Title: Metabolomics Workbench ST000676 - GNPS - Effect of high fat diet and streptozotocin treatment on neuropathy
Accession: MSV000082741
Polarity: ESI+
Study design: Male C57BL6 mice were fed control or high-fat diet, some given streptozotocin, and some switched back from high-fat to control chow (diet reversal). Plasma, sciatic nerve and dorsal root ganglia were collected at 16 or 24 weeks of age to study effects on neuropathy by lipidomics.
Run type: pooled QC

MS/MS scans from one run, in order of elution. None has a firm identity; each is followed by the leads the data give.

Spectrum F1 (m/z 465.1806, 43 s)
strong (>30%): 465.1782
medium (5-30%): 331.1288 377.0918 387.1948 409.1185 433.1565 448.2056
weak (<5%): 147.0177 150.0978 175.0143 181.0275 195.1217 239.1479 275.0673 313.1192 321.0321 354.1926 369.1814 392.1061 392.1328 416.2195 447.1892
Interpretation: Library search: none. No confident formula. Losses from the precursor: CH4O to 433.1565, C4H8 to 409.1185.

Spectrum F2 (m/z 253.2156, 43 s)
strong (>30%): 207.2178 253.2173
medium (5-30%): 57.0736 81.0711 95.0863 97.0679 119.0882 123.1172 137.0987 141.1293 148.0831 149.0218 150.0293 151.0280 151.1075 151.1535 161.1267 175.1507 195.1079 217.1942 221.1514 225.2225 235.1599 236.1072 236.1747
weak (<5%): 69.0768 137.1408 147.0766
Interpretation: Best ion formula, uncertain: C16H29O2+.

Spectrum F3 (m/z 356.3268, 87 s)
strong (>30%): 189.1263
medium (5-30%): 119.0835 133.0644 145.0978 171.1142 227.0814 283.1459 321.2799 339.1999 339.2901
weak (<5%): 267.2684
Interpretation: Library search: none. Ranked ion formulas (unconfirmed): C20H42N3O2+ (score 0.26, explains 45%).
